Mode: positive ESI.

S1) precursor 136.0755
91.0549; 1000 [C7H7+] / 107.0496; 199 [C7H7O+] / 118.9228; 128 / 118.0649; 103 [C8H8N+] / 92.0553; 70 / 109.0666; 62 / 116.0477; 62 / 94.0440; 61 / 108.0523; 60 / 109.0866; 60 / 93.0553; 57 / 119.0497; 53 [C8H7O+] / 76.9312; 52 / 82.9414; 51 / 89.0379; 47 [C7H5+] / 115.0068; 46 / 120.0445; 46 [C7H6NO+] / 121.0351; 46 / 108.9851; 44 / 81.0694; 41 [C6H9+] / 107.1337; 38 / 75.0231; 33 / 77.0394; 32
Assignment: Composition C8H10NO+; not identified further. A better scan would help confirm this. Retention time: 1.1 min.

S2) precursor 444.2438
280.1184; 1000 [C14H18NO5+] / 136.0757; 356 [C8H10NO+] / 116.0718; 347 / 357.1425; 262 [C14H21N4O7+] / 281.1209; 250 / 184.1075; 234 [C8H14N3O2+] / 215.1393; 224 [C10H19N2O3+] / 150.0907; 213 [C9H12NO+] / 358.1466; 200 [C14H22N4O7+•] / 127.0882; 186 / 359.1527; 182 / 107.0497; 180 [C7H7O+] / 214.0848; 176 / 129.1017; 172 [C6H13N2O+] / 86.0970; 155 [C5H12N+] / 140.0742; 148 / 262.1086; 133 / 263.1106; 131 / 91.0553; 128 / 405.1593; 126 / 180.1025; 116 [C10H14NO2+] / 148.0753; 114 [C9H10NO+] / 178.0870; 112 [C10H12NO2+] / 264.1344; 111 [C13H18N3O3+] / 279.1307; 105 [C9H19N4O6+] / 260.0905; 104 [C11H16O7+•] / 181.0608; 101 [C8H9N2O3+] / 187.0751; 100 [C12H11O2+]
Assignment: Likely formula C19H33N5O7 ([M+H]+, ion C19H34N5O7+). A better scan would help confirm this. Retention time: 1.1 min.
Candidates for C19H33N5O7 [M+H]+, with the chance of each: CC(C)C(NC(=O)C1CCCN1C(=O)C(NC(=O)C(N)CCC(N)=O)C(C)O)C(=O)O (in silico): 0.10 | other: 0.90

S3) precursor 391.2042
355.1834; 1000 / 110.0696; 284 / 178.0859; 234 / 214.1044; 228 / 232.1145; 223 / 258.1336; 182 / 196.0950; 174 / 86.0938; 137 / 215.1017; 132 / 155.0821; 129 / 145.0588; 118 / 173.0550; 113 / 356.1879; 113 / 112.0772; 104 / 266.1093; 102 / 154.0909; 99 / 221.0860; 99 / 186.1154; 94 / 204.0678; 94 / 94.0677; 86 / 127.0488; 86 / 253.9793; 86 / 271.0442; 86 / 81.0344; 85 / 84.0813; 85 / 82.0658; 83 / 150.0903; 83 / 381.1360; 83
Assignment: Mass differences fit 2 H2O to 355.1834. Fragments with one fitting formula: 173.0550 C6H9N2O4+, 84.0813 C5H10N+, 82.0658 C5H8N+, 81.0344 C5H5O+. Formula: undetermined. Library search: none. Retention time: 1.1 min.

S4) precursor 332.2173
86.0965; 1000 [C5H12N+] / 185.1633; 480 / 127.0855; 238 / 84.0805; 188 [C5H10N+] / 110.0717; 158 [C5H8N3+] / 129.1014; 149 [C6H13N2O+] / 187.1102; 142 / 142.1026; 134 / 120.0663; 133 [C4H10NO3+] / 241.1338; 129 / 186.1237; 118 [C8H16N3O2+] / 189.0911; 118 [C12H13O2+] / 128.0867; 115 / 86.0586; 112 / 84.0458; 108 / 130.0524; 102 [C8H6N2+•] / 191.0295; 99 / 170.1026; 96 / 186.1695; 96 / 190.0451; 96 [C5H8N3O5+] / 201.0867; 95 [C8H13N2O4+] / 169.0969; 93 [C8H13N2O2+] / 170.0679; 92 / 116.0669; 89 / 295.1231; 74 / 111.9772; 73 / 152.0844; 73 / 191.0540; 72
Assignment: Tentative composition C15H30N3O5+. Retention time: 1.1 min.
Candidates for C15H29N3O5 [M+H]+, with the chance of each: Leu-Val-Thr, CC(C)CC(N)C(=O)NC(C(=O)NC(C(=O)O)C(C)O)C(C)C: 0.06 | CC(C)CC(N)C(=O)NC(C(=O)NC(CCO)C(=O)O)C(C)C (in silico): 0.04 | Ile-Val-Thr, CCC(C)C(N)C(=O)NC(C(=O)NC(C(=O)O)C(C)O)C(C)C: 0.03 | other: 0.87

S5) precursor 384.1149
252.0718; 1000 / 215.1366; 584 / 84.0805; 318 [C5H10N+] / 86.0973; 290 [C5H12N+] / 136.0643; 250 / 162.0765; 205 / 120.0805; 197 [C8H10N+] / 253.0744; 189 / 129.1017; 174 [C6H13N2O+] / 286.1480; 171 / 110.0718; 166 [C5H8N3+] / 127.0879; 158 / 84.0450; 157 [C4H6NO+] / 192.0573; 151 / 155.0812; 146 [C7H11N2O2+] / 171.0798; 146 / 140.0876; 144 / 86.0614; 140 / 209.0917; 134 [C10H13N2O3+] / 156.0799; 132 [C11H10N+] / 211.1026; 130 / 185.0557; 123 [C7H9N2O4+] / 91.0543; 121 [C7H7+] / 112.0866; 110 [C5H10N3+] / 163.0967; 110 / 119.0326; 109 / 366.1846; 109 / 279.1437; 101
Assignment: [M+H]+ of C14H17N5O8, probably S-N6-succinyladenosine, O=C(O)CC(Nc1ncnc2c1ncn2C1OC(CO)C(O)C1O)C(=O)O. Retention time: 1.1 min.
Candidates for C14H17N5O8 [M+H]+, with the chance of each: S-N6-succinyladenosine, O=C(O)CC(Nc1ncnc2c1ncn2C1OC(CO)C(O)C1O)C(=O)O: 0.79 | other: 0.21

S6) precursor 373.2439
216.1226; 1000 [C10H18NO4+] / 86.0974; 434 / 147.0778; 309 / 293.1467; 256 / 150.0888; 234 / 341.1651; 172 / 84.0440; 154 [C4H6NO+] / 116.0702; 146 [C5H10NO2+] / 199.1807; 122 [C11H23N2O+] / 181.0598; 104 [C8H9N2O3+] / 84.0804; 99 [C5H10N+] / 359.1761; 88 / 217.1218; 81 [C14H17O2+] / 86.0599; 77 [C4H8NO+] / 198.1111; 75 / 180.1005; 68 / 128.0751; 68 / 85.0292; 61 [C4H5O2+] / 182.1159; 61 / 87.1003; 59 / 260.1230; 58 [C10H18N3O5+] / 88.0392; 57 [C3H6NO2+] / 98.0236; 57 [C4H4NO2+] / 143.0839; 57 / 199.1145; 55 / 124.1106; 54 / 96.0447; 53 [C5H6NO+] / 166.0855; 53 [C9H12NO2+]
Assignment: Tentative composition C17H33N4O5+. This ion alone may not settle the call. Retention time: 1.2 min.

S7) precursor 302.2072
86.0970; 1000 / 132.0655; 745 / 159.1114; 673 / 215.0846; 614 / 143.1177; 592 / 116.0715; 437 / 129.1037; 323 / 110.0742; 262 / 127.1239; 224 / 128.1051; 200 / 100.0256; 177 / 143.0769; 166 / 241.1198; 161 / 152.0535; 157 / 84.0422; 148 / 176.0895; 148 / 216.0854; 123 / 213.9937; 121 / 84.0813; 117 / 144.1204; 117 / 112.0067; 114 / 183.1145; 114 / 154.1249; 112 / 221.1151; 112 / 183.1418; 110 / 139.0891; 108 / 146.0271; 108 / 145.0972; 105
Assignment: Tentative composition C14H28N3O4+. Retention time: 1.2 min.

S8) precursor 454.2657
215.1403; 1000 [C10H19N2O3+] / 129.1035; 529 / 240.1371; 301 / 169.1341; 155 [C9H17N2O+] / 155.0871; 131 / 187.1069; 114 [C8H15N2O3+] / 143.0807; 109 [C6H11N2O2+] / 222.1303; 96 / 86.0583; 95 / 254.1480; 94 / 86.0952; 76 / 295.1418; 75 / 349.1541; 72 / 340.1097; 71 / 384.6913; 71 / 454.2683; 67 [precursor] / 115.0867; 66 [C5H11N2O+] / 157.0936; 62 / 197.1345; 61 / 147.1201; 59 / 227.1363; 58 [C6H19N4O5+] / 156.1138; 57 [C7H14N3O+] / 238.1279; 55 [C9H20NO6+] / 338.1816; 55 [C15H24N5O4+] / 338.6851; 54 / 230.1130; 53 [C9H16N3O4+] / 213.0832; 52 [C4H13N4O6+] / 223.0755; 52 [C15H11O2+]
Assignment: Likely formula C21H35N5O6 ([M+H]+, ion C21H36N5O6+). Class: Polypeptides. A better scan would help confirm this. Retention time: 1.3 min.
Candidates for C21H35N5O6 [M+H]+, with the chance of each: CC(C)C(NC(=O)C1CCCN1C(=O)C(CCCCN)NC(=O)C1CCC(=O)N1)C(=O)O (in silico): 0.18 | other: 0.82

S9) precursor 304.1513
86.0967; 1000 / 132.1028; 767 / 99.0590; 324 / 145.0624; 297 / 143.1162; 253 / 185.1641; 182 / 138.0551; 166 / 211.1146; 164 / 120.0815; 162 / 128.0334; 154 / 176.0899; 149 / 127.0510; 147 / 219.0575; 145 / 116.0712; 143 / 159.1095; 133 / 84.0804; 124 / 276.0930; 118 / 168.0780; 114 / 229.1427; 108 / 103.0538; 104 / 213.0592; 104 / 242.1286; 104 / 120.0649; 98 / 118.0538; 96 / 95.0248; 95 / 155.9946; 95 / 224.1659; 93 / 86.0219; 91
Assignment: Fragments with one fitting formula: 138.0551 C7H8NO2+, 132.1028 C6H14NO2+, 128.0334 C5H6NO3+, 120.0815 C8H10N+, 120.0649 C4H10NO3+, 116.0712 C5H10NO2+, 103.0538 C8H7+, 86.0967 C5H12N+, 84.0804 C5H10N+. Commonly read as 120.0815 (phenylalanine immonium), 86.0967 (leucine or isoleucine immonium), though other structures fit. Formula: undetermined. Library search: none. Retention time: 1.3 min.

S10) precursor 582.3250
129.1026; 1000 [C6H13N2O+] / 215.1386; 565 [C10H19N2O3+] / 582.3225; 449 [precursor] / 454.2297; 362 [C20H32N5O7+] / 187.1067; 174 / 357.1785; 153 / 240.1344; 140 [C11H18N3O3+] / 351.1751; 121 [C14H27N2O8+] / 455.2345; 90 / 84.0802; 82 [C5H10N+] / 130.1073; 73 / 339.1546; 69 [C16H23N2O6+] / 155.0761; 67 / 280.1302; 59 / 226.1149; 56 [C5H16N5O5+] / 268.1265; 56 / 307.2115; 55 / 343.2316; 51 [C11H31N6O6+] / 181.0639; 50 [C13H9O+] / 241.1416; 50 [C9H17N6O2+] / 171.0771; 49 [C7H11N2O3+] / 325.1584; 49 / 396.1867; 49 [C17H26N5O6+] / 466.2494; 49 / 297.1351; 47 [C16H17N4O2+] / 338.1870; 47 / 129.0658; 46 [C5H9N2O2+] / 333.1611; 43
Assignment: Likely formula C26H43N7O8 ([M+H]+, ion C26H44N7O8+). Retention time: 1.3 min.
Candidates for C26H43N7O8 [M+H]+, with the chance of each: CC(C)C(NC(=O)C1CCCN1C(=O)C(CCCCN)NC(=O)C(CCC(N)=O)NC(=O)C1CCC(=O)N1)C(=O)O (in silico): 0.14 | other: 0.86

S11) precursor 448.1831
159.0905; 1000 / 202.0857; 365 [C12H12NO2+] / 285.0837; 333 [C10H13N4O6+] / 130.0492; 324 [C5H8NO3+] / 170.0614; 322 / 130.0665; 309 / 269.1476; 282 / 185.0540; 258 / 188.0909; 229 [C8H14NO4+] / 147.0746; 215 / 245.0749; 173 [C7H11N5O5+•] / 262.1016; 154 / 86.0944; 151 / 221.1267; 147 / 215.0800; 136 / 129.1025; 131 [C6H13N2O+] / 160.0943; 128 / 116.0699; 117 [C5H10NO2+] / 227.1344; 117 [C6H19N4O5+] / 291.1643; 111 / 298.1463; 107 / 189.1289; 106 / 262.0086; 103 / 136.0788; 99 / 215.1492; 99 [C9H19N4O2+] / 282.0542; 99 / 446.6809; 91 / 197.1039; 90 [C8H13N4O2+]
Assignment: Tentative composition C20H26N5O7+. Retention time: 1.3 min.
Candidates for C20H25N5O7 [M+H]+, with the chance of each: NC(=O)CCC(NC(=O)C(CC(=O)O)NC(=O)C(N)Cc1c[nH]c2ccccc12)C(=O)O: 0.32 | NC(=O)CCC(NC(=O)C(Cc1c[nH]c2ccccc12)NC(=O)C(N)CC(=O)O)C(=O)O: 0.03 | other: 0.65

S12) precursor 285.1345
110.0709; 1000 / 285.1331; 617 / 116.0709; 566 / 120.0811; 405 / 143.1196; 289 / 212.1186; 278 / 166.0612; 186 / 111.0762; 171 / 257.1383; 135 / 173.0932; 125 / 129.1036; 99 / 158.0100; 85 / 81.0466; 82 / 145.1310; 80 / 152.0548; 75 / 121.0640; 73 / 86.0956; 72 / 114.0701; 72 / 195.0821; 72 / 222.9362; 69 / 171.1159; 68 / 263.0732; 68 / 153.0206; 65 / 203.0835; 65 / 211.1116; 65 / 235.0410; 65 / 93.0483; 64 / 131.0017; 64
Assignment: Mass differences fit CO to 257.1383. Fragments with one fitting formula: 120.0811 C8H10N+, 116.0709 C5H10NO2+, 110.0709 C5H8N3+, 86.0956 C5H12N+. Commonly read as 120.0811 (phenylalanine immonium), 110.0709 (histidine immonium), though other structures fit. Formula candidates: C15H17N4O2+ (53% of fragment height). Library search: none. Retention time: 1.3 min.

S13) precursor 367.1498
188.0703; 1000 [C11H10NO2+] / 146.0597; 652 [C9H8NO+] / 110.0711; 545 / 229.0973; 424 [C13H13N2O2+] / 178.1338; 378 / 332.1143; 302 [C17H18NO6+] / 156.0810; 282 [C11H10N+] / 223.1556; 250 [C13H21NO2+•] / 130.0646; 218 [C9H8N+] / 144.0811; 206 [C10H10N+] / 189.0736; 175 / 258.1099; 156 [C12H18O6+•] / 276.1217; 156 [C15H18NO4+] / 132.0817; 147 [C9H10N+] / 251.1501; 137 / 218.0663; 134 [C8H12NO6+] / 118.0651; 133 [C8H8N+] / 172.0604; 120 [C7H10NO4+] / 198.0911; 112 [C13H12NO+] / 183.0925; 98 [C12H11N2+] / 202.0864; 85 [C12H12NO2+] / 240.1042; 82 / 230.0817; 81 [C13H12NO3+] / 147.0626; 79 / 230.0984; 79 / 303.1344; 78 [C16H19N2O4+] / 168.0815; 76 [C12H10N+] / 154.0511; 72
Assignment: Tentatively 1-beta-D-Glucopyranosyl-L-tryptophan, NC(Cc1cn(C2OC(CO)C(O)C(O)C2O)c2ccccc12)C(=O)O (C17H22N2O7, [M+H]+). Retention time: 1.3 min.
Candidates for C17H22N2O7 [M+H]+, with the chance of each: 1-beta-D-Glucopyranosyl-L-tryptophan, NC(Cc1cn(C2OC(CO)C(O)C(O)C2O)c2ccccc12)C(=O)O: 0.68 | Tryptophan 2-C-mannoside, NC(Cc1c(C2OC(CO)C(O)C(O)C2O)[nH]c2ccccc12)C(=O)O: 0.09 | other: 0.23

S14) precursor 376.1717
86.0969; 1000 [C5H12N+] / 84.0442; 739 [C4H6NO+] / 132.1023; 622 [C6H14NO2+] / 199.0707; 521 [C8H11N2O4+] / 181.0615; 520 [C8H9N2O3+] / 201.1221; 450 [C9H17N2O3+] / 102.0555; 421 [C4H8NO2+] / 216.1236; 354 [C10H18NO4+] / 116.0719; 222 / 183.1139; 184 [C9H15N2O2+] / 187.1124; 140 [C13H15O+] / 139.0482; 139 / 217.0812; 136 [C8H13N2O5+] / 227.0654; 135 [C9H11N2O5+] / 247.1324; 134 [C13H17N3O2+•] / 198.1152; 127 [C13H14N2+•] / 212.0918; 124 [C10H14NO4+] / 182.0485; 122 [C11H6N2O+•] / 293.1519; 115 / 164.1083; 112 / 155.0818; 108 [C7H11N2O2+] / 166.0832; 104 / 147.0797; 99 [C10H11O+] / 294.1486; 99 / 309.1781; 97 / 88.0380; 95 / 157.0584; 93 / 230.1382; 83 [C11H20NO4+]
Assignment: [M+H]+ of C15H25N3O8; a weak lead is Glu-Asp-Ile, CCC(C)C(NC(=O)C(CC(=O)O)NC(=O)C(N)CCC(=O)O)C(=O)O or something close to it. Class: Polypeptides. Retention time: 1.3 min.
Candidates for C15H25N3O8 [M+H]+, with the chance of each: Glu-Asp-Ile, CCC(C)C(NC(=O)C(CC(=O)O)NC(=O)C(N)CCC(=O)O)C(=O)O: 0.28 | Glu-Asp-Leu, CC(C)CC(NC(=O)C(CC(=O)O)NC(=O)C(N)CCC(=O)O)C(=O)O: 0.05 | other: 0.67

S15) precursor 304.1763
245.1288; 1000 [C14H17N2O2+] / 217.1340; 573 [C13H17N2O+] / 86.0972; 216 [C5H12N+] / 304.1796; 214 [precursor] / 120.0810; 174 [C8H10N+] / 200.1056; 126 [C11H12N4+•] / 246.1329; 107 / 218.1397; 87 / 175.0873; 81 [C10H11N2O+] / 132.1020; 80 [C6H14NO2+] / 98.0595; 71 [C5H8NO+] / 172.1132; 59 / 199.1250; 51 / 216.1502; 48 [C13H18N3+] / 159.1106; 46 / 103.0546; 44 [C8H7+] / 170.1006; 36 / 287.1451; 36 / 114.0906; 35 / 130.0637; 35 / 185.1649; 35 / 113.0705; 34 / 132.0805; 34 / 128.0345; 34 / 143.1196; 34 / 115.0850; 33 / 226.0953; 31 / 274.0966; 29
Assignment: Likely N=C(N)NCCCC1NC(=O)C(Cc2ccccc2)NC1=O or a close isomer (C15H21N5O2, [M+H]+). Class: Carboxylic acids and derivatives. Retention time: 1.4 min.
Candidates for C15H21N5O2 [M+H]+, with the chance of each: N=C(N)NCCCC1NC(=O)C(Cc2ccccc2)NC1=O: 0.73 | other: 0.27

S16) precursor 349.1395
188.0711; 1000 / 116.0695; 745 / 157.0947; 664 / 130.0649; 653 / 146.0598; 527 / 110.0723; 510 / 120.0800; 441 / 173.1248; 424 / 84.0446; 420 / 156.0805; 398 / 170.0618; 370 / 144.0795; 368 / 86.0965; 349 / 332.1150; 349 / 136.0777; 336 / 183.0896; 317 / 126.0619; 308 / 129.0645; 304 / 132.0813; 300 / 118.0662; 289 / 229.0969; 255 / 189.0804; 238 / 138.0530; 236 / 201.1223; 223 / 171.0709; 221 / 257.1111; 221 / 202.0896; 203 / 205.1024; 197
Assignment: Tentative composition C17H21N2O6+. Retention time: 1.4 min.

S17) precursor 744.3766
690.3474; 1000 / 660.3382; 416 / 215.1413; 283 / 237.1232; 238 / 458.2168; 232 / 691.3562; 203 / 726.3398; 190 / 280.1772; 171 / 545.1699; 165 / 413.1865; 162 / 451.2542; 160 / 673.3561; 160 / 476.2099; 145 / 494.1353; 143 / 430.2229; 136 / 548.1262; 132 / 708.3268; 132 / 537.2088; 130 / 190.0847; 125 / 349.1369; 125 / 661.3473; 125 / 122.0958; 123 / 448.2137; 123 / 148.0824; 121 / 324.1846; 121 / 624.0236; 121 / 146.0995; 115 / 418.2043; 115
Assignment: Mass differences fit 3 H2O to 690.3474. Fragments with one fitting formula: 122.0958 C8H12N+. Formula: undetermined. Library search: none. Retention time: 1.5 min.

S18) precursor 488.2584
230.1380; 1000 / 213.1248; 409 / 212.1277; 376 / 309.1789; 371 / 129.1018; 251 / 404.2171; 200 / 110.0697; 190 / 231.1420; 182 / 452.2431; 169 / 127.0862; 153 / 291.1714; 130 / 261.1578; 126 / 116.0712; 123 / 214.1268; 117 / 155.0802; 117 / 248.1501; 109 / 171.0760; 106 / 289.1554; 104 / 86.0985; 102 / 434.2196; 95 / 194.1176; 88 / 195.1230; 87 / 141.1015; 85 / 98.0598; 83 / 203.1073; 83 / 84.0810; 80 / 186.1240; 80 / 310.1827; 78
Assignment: Fragments with one fitting formula: 171.0760 C7H11N2O3+, 116.0712 C5H10NO2+, 84.0810 C5H10N+. Formula: undetermined. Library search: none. Retention time: 1.7 min.

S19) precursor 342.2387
86.0967; 1000 [C5H12N+] / 116.0706; 508 [C5H10NO2+] / 199.1798; 115 [C11H23N2O+] / 229.1540; 43 [C11H21N2O3+] / 120.0805; 29 / 114.0660; 26 / 129.1020; 25 / 87.0987; 21 / 200.1828; 21 / 84.0819; 20 / 117.0707; 17
Assignment: [M+H]+ of C17H31N3O4; a weak lead is Ile-Ile-Pro, CCC(C)C(N)C(=O)NC(C(=O)N1CCCC1C(=O)O)C(C)CC or something close to it. Class: Carboxylic acids and derivatives. Retention time: 1.9 min.
Candidates for C17H31N3O4 [M+H]+, with the chance of each: Ile-Ile-Pro, CCC(C)C(N)C(=O)NC(C(=O)N1CCCC1C(=O)O)C(C)CC: 0.12 | Ile-Leu-Pro, CCC(C)C(N)C(=O)NC(CC(C)C)C(=O)N1CCCC1C(=O)O: 0.08 | Leu-Ile-Pro, CCC(C)C(NC(=O)C(N)CC(C)C)C(=O)N1CCCC1C(=O)O: 0.05 | Leu-Leu-Pro, CC(C)CC(N)C(=O)NC(CC(C)C)C(=O)N1CCCC1C(=O)O: 0.05 | other: 0.70

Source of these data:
Sample origin: Prevotella bivia
Instrument: maXis
Sample metadata: extract: methanol; material: bacterial culture; time: 72 h anaerobic incubation; method: polar C18 reverse phase, positive ESI, maXis Q-ToF; strain: Prevotella bivia DNF00650; medium: reinforced clostridial medium with bile salts
Project: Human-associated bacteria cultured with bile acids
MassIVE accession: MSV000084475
